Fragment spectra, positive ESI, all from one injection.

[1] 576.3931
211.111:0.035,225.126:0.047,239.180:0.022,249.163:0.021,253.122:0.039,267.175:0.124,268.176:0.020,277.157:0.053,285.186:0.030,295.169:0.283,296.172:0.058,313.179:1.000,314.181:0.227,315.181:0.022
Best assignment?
Ion C33H54NO7+, likely [M+NH4]+ of C33H50O7; structure open. A better scan would help confirm this. Eluted at 11.6 min.
Peak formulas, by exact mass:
- m/z 225.126 C16H17O+
- m/z 267.175 C19H23O+
- m/z 277.157 C20H21O+
- m/z 313.179 C20H25O3+

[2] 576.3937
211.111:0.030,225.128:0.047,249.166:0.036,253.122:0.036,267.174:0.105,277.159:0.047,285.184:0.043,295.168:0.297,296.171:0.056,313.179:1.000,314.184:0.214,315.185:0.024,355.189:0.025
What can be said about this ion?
Best ion formula, uncertain: C33H54NO7+. A better scan would help confirm this. Eluted at 11.6 min.
Peak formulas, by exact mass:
- m/z 225.128 C16H17O+
- m/z 267.174 C19H23O+
- m/z 277.159 C20H21O+
- m/z 285.184 C19H25O2+
- m/z 313.179 C20H25O3+

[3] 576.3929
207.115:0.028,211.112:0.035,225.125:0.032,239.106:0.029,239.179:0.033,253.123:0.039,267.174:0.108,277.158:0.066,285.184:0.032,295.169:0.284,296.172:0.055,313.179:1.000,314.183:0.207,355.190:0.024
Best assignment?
Best ion formula, uncertain: C33H54NO7+. A better scan would help confirm this. Eluted at 11.6 min.
Peak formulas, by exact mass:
- m/z 267.174 C19H23O+
- m/z 277.158 C20H21O+
- m/z 313.179 C20H25O3+

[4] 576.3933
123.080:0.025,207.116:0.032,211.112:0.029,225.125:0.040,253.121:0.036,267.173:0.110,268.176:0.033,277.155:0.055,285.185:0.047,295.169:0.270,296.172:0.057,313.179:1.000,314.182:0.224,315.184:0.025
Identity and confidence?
Best ion formula, uncertain: C33H54NO7+. A better scan would help confirm this. Eluted at 11.6 min.
Peak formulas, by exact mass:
- m/z 267.173 C19H23O+
- m/z 277.155 C20H21O+
- m/z 285.185 C19H25O2+
- m/z 313.179 C20H25O3+

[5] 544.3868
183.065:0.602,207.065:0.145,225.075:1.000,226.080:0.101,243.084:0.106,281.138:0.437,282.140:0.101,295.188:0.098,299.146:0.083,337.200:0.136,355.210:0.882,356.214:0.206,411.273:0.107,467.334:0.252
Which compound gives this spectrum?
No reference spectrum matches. No confident formula. Eluted at 11.7 min.

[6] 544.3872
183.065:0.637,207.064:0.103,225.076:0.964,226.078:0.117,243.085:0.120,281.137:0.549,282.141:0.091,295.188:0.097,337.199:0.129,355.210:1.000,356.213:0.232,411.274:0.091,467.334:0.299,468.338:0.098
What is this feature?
Best ion formula, uncertain: C29H54NO8+. Eluted at 11.7 min.
Peak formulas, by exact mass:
- m/z 183.065 C9H11O4+
- m/z 207.064 C11H11O4+
- m/z 225.076 C11H13O5+
- m/z 243.085 C11H15O6+
- m/z 281.137 C15H21O5+
- m/z 295.188 C17H27O4+
- m/z 355.210 C19H31O6+
- m/z 411.274 C23H39O6+
- m/z 467.334 C27H47O6+ (loss of C2H7NO2)

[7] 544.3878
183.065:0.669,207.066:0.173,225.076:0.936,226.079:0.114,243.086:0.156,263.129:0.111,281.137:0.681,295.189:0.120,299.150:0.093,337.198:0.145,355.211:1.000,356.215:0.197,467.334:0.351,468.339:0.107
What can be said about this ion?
Best ion formula, uncertain: C29H54NO8+. Eluted at 11.7 min.
Peak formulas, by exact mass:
- m/z 183.065 C9H11O4+
- m/z 207.066 C11H11O4+
- m/z 225.076 C11H13O5+
- m/z 243.086 C11H15O6+
- m/z 263.129 C15H19O4+
- m/z 281.137 C15H21O5+
- m/z 295.189 C17H27O4+
- m/z 299.150 C15H23O6+
- m/z 355.211 C19H31O6+
- m/z 467.334 C27H47O6+ (loss of C2H7NO2)

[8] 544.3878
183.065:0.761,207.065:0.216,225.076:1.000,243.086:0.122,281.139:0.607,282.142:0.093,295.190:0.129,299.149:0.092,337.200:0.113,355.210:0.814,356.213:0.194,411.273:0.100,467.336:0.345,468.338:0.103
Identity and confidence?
Best ion formula, uncertain: C29H54NO8+. Eluted at 11.7 min.
Peak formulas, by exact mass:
- m/z 183.065 C9H11O4+
- m/z 207.065 C11H11O4+
- m/z 225.076 C11H13O5+
- m/z 243.086 C11H15O6+
- m/z 281.139 C15H21O5+
- m/z 295.190 C17H27O4+
- m/z 299.149 C15H23O6+
- m/z 355.210 C19H31O6+
- m/z 411.273 C23H39O6+
- m/z 467.336 C27H47O6+ (loss of C2H7NO2)

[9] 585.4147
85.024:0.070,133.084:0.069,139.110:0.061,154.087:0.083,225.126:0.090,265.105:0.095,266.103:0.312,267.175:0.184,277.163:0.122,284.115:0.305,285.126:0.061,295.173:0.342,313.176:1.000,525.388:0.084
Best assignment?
Best ion formula, uncertain: C36H57O6+. Eluted at 11.7 min.
Peak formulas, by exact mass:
- m/z 139.110 C9H15O+
- m/z 225.126 C16H17O+
- m/z 265.105 C14H17O5+
- m/z 267.175 C19H23O+
- m/z 277.163 C13H25O6+
- m/z 285.126 C21H17O+
- m/z 313.176 C20H25O3+
- m/z 525.388 C34H53O4+ (loss of C2H4O2)
Possible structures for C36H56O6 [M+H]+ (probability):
- CCCCCCC=CCCCCCCCC(=O)OC1C(C)=CC23C(=O)C(C=C(CO)C(O)C12O)C1C(CC3C)C1(C)C, p=0.18
- not listed, p=0.82

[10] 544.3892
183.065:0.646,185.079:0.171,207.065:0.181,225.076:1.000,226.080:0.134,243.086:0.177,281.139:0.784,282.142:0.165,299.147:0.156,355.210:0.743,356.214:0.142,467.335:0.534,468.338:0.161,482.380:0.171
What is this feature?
Best ion formula, uncertain: C29H54NO8+. Eluted at 11.7 min.
Peak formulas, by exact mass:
- m/z 183.065 C9H11O4+
- m/z 185.079 C9H13O4+
- m/z 207.065 C11H11O4+
- m/z 225.076 C11H13O5+
- m/z 243.086 C11H15O6+
- m/z 281.139 C15H21O5+
- m/z 299.147 C15H23O6+
- m/z 355.210 C19H31O6+
- m/z 467.335 C27H47O6+ (loss of C2H7NO2)
- m/z 482.380 C28H52NO5+ (loss of CH2O3)

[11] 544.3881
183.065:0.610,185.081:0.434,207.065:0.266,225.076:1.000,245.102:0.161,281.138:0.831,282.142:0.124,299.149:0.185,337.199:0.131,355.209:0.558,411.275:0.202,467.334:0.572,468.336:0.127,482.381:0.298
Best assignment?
Best ion formula, uncertain: C29H54NO8+. Eluted at 11.8 min.
Peak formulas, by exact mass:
- m/z 183.065 C9H11O4+
- m/z 185.081 C9H13O4+
- m/z 207.065 C11H11O4+
- m/z 225.076 C11H13O5+
- m/z 245.102 C11H17O6+
- m/z 281.138 C15H21O5+
- m/z 299.149 C15H23O6+
- m/z 355.209 C19H31O6+
- m/z 411.275 C23H39O6+
- m/z 467.334 C27H47O6+ (loss of C2H7NO2)
- m/z 482.381 C28H52NO5+ (loss of CH2O3)

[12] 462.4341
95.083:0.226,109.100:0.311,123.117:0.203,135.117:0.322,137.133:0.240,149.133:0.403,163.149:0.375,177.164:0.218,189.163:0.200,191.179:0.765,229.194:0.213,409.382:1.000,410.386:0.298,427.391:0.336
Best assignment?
Ion C30H56NO2+, likely [M+NH4]+ of C30H52O2; structure open. A better scan would help confirm this. Eluted at 11.8 min.
Peak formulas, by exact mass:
- m/z 109.100 C8H13+
- m/z 123.117 C9H15+
- m/z 135.117 C10H15+
- m/z 137.133 C10H17+
- m/z 149.133 C11H17+
- m/z 163.149 C12H19+
- m/z 177.164 C13H21+
- m/z 189.163 C14H21+
- m/z 191.179 C14H23+
- m/z 229.194 C17H25+
- m/z 409.382 C30H49+ (loss of 2 H2O + NH3)
- m/z 427.391 C30H51O+ (loss of H2O + NH3)

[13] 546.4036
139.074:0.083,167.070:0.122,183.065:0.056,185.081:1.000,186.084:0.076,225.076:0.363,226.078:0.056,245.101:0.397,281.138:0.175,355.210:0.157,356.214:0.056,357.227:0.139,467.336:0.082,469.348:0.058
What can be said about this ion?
Ion C29H56NO8+, likely [M+NH4]+ of C29H52O8; structure open. A better scan would help confirm this. Eluted at 11.8 min.
Peak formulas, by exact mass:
- m/z 139.074 C8H11O2+
- m/z 167.070 C9H11O3+
- m/z 183.065 C9H11O4+
- m/z 185.081 C9H13O4+
- m/z 225.076 C11H13O5+
- m/z 245.101 C11H17O6+
- m/z 281.138 C15H21O5+
- m/z 357.227 C19H33O6+
- m/z 467.336 C27H47O6+ (loss of C2H9NO2)
- m/z 469.348 C27H49O6+ (loss of C2H7NO2)

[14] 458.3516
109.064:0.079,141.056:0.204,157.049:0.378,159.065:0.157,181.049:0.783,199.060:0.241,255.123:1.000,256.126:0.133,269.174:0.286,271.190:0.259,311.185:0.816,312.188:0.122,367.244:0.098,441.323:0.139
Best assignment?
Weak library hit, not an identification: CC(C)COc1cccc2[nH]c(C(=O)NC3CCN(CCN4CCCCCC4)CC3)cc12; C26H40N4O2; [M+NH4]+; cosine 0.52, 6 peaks. No confident formula. Losses from the precursor: NH3 to 441.323. Eluted at 11.9 min.

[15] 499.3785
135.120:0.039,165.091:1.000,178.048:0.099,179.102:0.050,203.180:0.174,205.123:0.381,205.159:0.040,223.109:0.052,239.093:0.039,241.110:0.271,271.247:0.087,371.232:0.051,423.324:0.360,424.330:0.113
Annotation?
Best ion formula, uncertain: C32H51O4+. A better scan would help confirm this. Eluted at 11.9 min.
Peak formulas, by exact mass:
- m/z 165.091 C10H13O2+
- m/z 203.180 C15H23+
- m/z 205.123 C13H17O2+
- m/z 205.159 C14H21O+
- m/z 223.109 C16H15O+
- m/z 423.324 C29H43O2+ (loss of C3H8O2)

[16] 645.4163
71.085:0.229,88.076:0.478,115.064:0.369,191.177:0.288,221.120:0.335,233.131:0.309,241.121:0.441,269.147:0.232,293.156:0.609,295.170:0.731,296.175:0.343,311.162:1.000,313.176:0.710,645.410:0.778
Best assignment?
Best ion formula, uncertain: C36H57N2O8+. This ion alone may not settle the call. Eluted at 11.9 min.
Peak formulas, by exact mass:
- m/z 71.085 C5H11+
- m/z 88.076 C4H10NO+
- m/z 241.121 C16H17O2+
- m/z 269.147 C13H21N2O4+
- m/z 645.410 C36H57N2O8+ precursor

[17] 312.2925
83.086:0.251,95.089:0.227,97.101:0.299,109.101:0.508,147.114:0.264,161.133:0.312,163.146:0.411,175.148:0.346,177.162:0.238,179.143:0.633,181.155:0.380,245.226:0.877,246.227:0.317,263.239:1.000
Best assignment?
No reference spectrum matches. Ranked ion formulas (unconfirmed): C19H38NO2+ (57% of fragment height). Low-mass fragments fit 109.101 C8H13+, 97.101 C7H13+, 83.086 C6H11+. Eluted at 12.0 min.

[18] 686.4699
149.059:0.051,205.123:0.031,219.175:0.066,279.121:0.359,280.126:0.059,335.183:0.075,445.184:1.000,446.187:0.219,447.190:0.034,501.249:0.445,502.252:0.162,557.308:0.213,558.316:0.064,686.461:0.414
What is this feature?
Best ion formula, uncertain: C40H64NO8+. A better scan would help confirm this. Eluted at 12.0 min.
Peak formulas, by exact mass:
- m/z 149.059 C9H9O2+
- m/z 219.175 C15H23O+
- m/z 279.121 C15H19O5+
- m/z 335.183 C19H27O5+
- m/z 445.184 C24H29O8+
- m/z 501.249 C28H37O8+
- m/z 557.308 C32H45O8+
- m/z 686.461 C40H64NO8+ precursor

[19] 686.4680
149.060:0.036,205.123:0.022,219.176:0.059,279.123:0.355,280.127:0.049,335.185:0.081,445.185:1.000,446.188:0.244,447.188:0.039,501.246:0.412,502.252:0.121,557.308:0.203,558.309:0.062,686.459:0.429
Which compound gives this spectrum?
Best ion formula, uncertain: C40H64NO8+. A better scan would help confirm this. Eluted at 12.0 min.
Peak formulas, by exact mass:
- m/z 219.176 C15H23O+
- m/z 279.123 C15H19O5+
- m/z 335.185 C19H27O5+
- m/z 445.185 C24H29O8+
- m/z 501.246 C28H37O8+
- m/z 557.308 C32H45O8+
- m/z 686.459 C40H64NO8+ precursor
Possible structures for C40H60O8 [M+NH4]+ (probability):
- CC(C)(C)c1cc(CCC(=O)OCC2(COC(=O)CCc3cc(C(C)(C)C)c(O)c(C(C)(C)C)c3)COCOC2)cc(C(C)(C)C)c1O (in silico), p=0.11
- not listed, p=0.89

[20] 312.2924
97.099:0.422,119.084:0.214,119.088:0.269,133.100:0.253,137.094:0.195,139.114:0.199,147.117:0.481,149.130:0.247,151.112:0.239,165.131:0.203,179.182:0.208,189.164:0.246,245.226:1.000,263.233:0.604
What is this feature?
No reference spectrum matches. No confident formula. Low-mass fragments fit 97.099 C7H13+. Eluted at 12.0 min.

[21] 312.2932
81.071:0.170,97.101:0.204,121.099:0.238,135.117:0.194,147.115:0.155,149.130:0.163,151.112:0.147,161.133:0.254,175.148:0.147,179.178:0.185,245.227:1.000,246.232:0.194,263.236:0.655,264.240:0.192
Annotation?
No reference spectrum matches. Ranked ion formulas (unconfirmed): C19H38NO2+ (79% of fragment height). Low-mass fragments fit 97.101 C7H13+, 81.071 C6H9+. Eluted at 12.0 min.

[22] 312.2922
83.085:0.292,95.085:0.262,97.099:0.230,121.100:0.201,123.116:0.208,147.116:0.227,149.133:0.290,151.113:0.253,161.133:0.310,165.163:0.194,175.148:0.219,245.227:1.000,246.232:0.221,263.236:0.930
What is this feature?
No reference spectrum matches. Ranked ion formulas (unconfirmed): C19H38NO2+ (76% of fragment height). Low-mass fragments fit 83.085 C6H11+. Eluted at 12.0 min.

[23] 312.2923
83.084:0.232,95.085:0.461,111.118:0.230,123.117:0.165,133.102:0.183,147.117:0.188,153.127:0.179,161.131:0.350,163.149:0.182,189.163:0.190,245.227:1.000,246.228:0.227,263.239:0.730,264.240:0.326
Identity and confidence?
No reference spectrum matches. Ranked ion formulas (unconfirmed): C19H38NO2+ (66% of fragment height). Low-mass fragments fit 111.118 C8H15+, 83.084 C6H11+. Eluted at 12.0 min.

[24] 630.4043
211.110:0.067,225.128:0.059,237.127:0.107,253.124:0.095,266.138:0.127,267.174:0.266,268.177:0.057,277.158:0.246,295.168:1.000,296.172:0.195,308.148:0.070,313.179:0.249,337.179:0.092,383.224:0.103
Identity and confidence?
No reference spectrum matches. Ranked ion formulas (unconfirmed): C36H56NO8+ (100% of fragment height). Eluted at 12.0 min.

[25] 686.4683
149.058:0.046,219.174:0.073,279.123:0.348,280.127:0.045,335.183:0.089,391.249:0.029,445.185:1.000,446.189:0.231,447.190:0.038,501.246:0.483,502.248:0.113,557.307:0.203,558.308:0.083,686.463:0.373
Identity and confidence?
Best ion formula, uncertain: C40H64NO8+. A better scan would help confirm this. Eluted at 12.1 min.
Peak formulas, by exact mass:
- m/z 149.058 C9H9O2+
- m/z 219.174 C15H23O+
- m/z 279.123 C15H19O5+
- m/z 335.183 C19H27O5+
- m/z 445.185 C24H29O8+
- m/z 501.246 C28H37O8+
- m/z 557.307 C32H45O8+
- m/z 686.463 C40H64NO8+ precursor

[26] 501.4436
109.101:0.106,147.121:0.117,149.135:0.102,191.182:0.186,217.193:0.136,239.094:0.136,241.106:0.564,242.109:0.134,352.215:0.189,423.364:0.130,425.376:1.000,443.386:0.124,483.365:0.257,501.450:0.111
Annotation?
Best ion formula, uncertain: C32H57N2O2+. This ion alone may not settle the call. Eluted at 12.2 min.

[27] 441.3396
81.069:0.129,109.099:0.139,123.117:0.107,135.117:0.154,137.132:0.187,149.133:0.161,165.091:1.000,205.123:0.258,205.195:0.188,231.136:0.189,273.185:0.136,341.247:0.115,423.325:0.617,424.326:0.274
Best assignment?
Ion C29H45O3+, likely [M+H]+ of C29H44O3; structure open. Likely class: Prenol lipids. Eluted at 12.2 min.
Peak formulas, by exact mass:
- m/z 81.069 C6H9+
- m/z 109.099 C8H13+
- m/z 123.117 C9H15+
- m/z 135.117 C10H15+
- m/z 137.132 C10H17+
- m/z 149.133 C11H17+
- m/z 165.091 C10H13O2+
- m/z 205.123 C13H17O2+
- m/z 205.195 C15H25+
- m/z 231.136 C15H19O2+
- m/z 273.185 C18H25O2+
- m/z 341.247 C23H33O2+
- m/z 423.325 C29H43O2+ (loss of H2O)
Possible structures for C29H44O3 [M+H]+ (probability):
- Vatiquinone, CC(C)=CCCC(C)=CCCC(C)=CCCC(C)(O)CCC1=C(C)C(=O)C(C)=C(C)C1=O, p=0.25
- 13'-hydroxy-alpha-tocotrienol, CC(=CCCC(C)=CCCC(C)=CCCC1(C)CCc2c(C)c(O)c(C)c(C)c2O1)CO, p=0.06
- not listed, p=0.69

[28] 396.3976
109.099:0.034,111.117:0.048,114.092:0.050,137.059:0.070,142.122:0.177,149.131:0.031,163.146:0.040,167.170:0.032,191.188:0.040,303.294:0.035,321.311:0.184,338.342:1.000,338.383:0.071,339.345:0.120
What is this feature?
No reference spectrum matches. Ranked ion formulas (unconfirmed): C24H50N3O+ (72% of fragment height). Eluted at 12.3 min.

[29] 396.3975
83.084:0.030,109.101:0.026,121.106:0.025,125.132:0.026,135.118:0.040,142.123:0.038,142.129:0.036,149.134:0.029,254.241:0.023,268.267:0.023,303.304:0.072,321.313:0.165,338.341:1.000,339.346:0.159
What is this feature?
Best ion formula, uncertain: C24H50N3O+. This ion alone may not settle the call. Eluted at 12.4 min.
Peak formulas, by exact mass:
- m/z 303.304 C22H39+ (loss of C2H11N3O)
- m/z 321.313 C22H41O+ (loss of C2H9N3)
- m/z 338.341 C22H44NO+ (loss of C2H6N2)

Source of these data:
Source: Euphorbia abdelkuri
MS platform: Maxis II q-TOF
Preparation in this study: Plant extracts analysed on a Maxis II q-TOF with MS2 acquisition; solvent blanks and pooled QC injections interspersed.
Data set: Various plant parts
